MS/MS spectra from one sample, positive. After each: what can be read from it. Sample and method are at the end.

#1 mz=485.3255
top, over 60% | 187.1480 [C14H19+]; 173.1325; 171.1168 [C13H15+]; 159.1169; 145.1011; 133.1012; 121.1012; 119.0855 [C9H11+]; 107.0855 [C8H11+]; 95.0855 [C7H11+]
What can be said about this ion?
Likely formula C30H44O5 ([M+H]+, ion C30H45O5+). (p = 0.78). It comes off at 4.2 min.

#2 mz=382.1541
top, over 60% | 250.1120 [C11H16N5S+ loss of C5H8O4]; 182.0495 [C6H8N5S+]
high, 25 to 60% | 382.1541 [C16H24N5O4S+ precursor]; 194.0493 [C7H8N5S+ loss of C9H16O4]
low, up to 5% | 69.0702 [C5H9+]
Best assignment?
Likely CSc1nc(NCC=C(C)C)c2ncn(C3OC(CO)C(O)C3O)c2n1 (C16H23N5O4S, [M+H]+). (p = 0.73). It comes off at 4.3 min.
Structure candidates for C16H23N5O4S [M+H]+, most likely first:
CSc1nc(NCC=C(C)C)c2ncn(C3OC(CO)C(O)C3O)c2n1 73%
none of these 27%

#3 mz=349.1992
top, over 60% | 349.1990 [C18H30NaO5+ precursor]
mid, 5 to 25% | 159.1169; 145.1013; 133.1011; 119.0855 [C9H11+]; 109.1013 [C8H13+]; 107.0855 [C8H11+]; 95.0856 [C7H11+]; 93.0699 [C7H9+]; 81.0700 [C6H9+]
Which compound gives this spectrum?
Tentative composition C18H30NaO5+. Another ion of the same compound would help confirm this. (p = 0.69). It comes off at 4.6 min.

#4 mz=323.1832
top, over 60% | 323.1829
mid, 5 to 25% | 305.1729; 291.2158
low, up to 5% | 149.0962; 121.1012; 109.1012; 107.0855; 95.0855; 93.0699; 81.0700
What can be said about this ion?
Mass differences fit H2O to 305.1729. By mass alone: 109.1012 C8H13+, 107.0855 C8H11+, 95.0855 C7H11+, 93.0699 C7H9+, 81.0700 C6H9+. Formula: undetermined. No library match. It comes off at 4.6 min.

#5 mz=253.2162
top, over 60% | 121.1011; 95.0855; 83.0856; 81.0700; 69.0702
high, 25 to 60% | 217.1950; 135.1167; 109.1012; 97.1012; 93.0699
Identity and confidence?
Mass differences fit 2 H2O to 217.1950. By mass alone: 109.1012 C8H13+, 97.1012 C7H13+, 95.0855 C7H11+, 93.0699 C7H9+, 83.0856 C6H11+, 81.0700 C6H9+, 69.0702 C5H9+. Formula: undetermined. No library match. It comes off at 4.6 min.

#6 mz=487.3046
top, over 60% | 487.3036 [C29H43O6+ precursor]; 469.2919
high, 25 to 60% | 231.1380 [C15H19O2+]; 173.1327; 159.1168; 145.1012; 133.1012; 119.0856 [C9H11+]; 107.0855 [C8H11+]; 95.0855 [C7H11+]
Annotation?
Ion formula C29H43O6+; adduct and structure open. This scan alone may not settle the call. (p = 0.91). It comes off at 4.6 min.

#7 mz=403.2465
top, over 60% | 403.2485 [C24H35O5+ precursor]; 339.2319 [C23H31O2+ loss of CH2O2 + H2O]; 321.2213 [C23H29O+ loss of CH6O4]; 161.1325; 135.0804
high, 25 to 60% | 255.1743 [C18H23O+ loss of C6H12O4]; 237.1639 [C18H21+ loss of C6H14O5]; 175.1481 [C13H19+]; 119.0855 [C9H11+]; 69.0338 [C4H5O+]
Annotation?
Likely formula C24H34O5 ([M+H]+, ion C24H35O5+). This scan alone may not settle the call. (p = 0.78). It comes off at 4.6 min.

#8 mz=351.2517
top, over 60% | 259.2058 [C18H27O+ loss of C3H8O3]; 147.1168; 137.0598 [C8H9O2+]; 135.1167; 133.1012; 121.1011; 107.0855 [C8H11+]; 95.0856 [C7H11+]; 93.0699 [C7H9+]; 81.0700 [C6H9+]
Annotation?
Tentatively the lipid MG 18:4 (C21H34O4, [M+H]+). (p = 0.51). It comes off at 4.7 min.

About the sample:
Source given for the study: environmental samples
MS platform: Q Exactive
Preparation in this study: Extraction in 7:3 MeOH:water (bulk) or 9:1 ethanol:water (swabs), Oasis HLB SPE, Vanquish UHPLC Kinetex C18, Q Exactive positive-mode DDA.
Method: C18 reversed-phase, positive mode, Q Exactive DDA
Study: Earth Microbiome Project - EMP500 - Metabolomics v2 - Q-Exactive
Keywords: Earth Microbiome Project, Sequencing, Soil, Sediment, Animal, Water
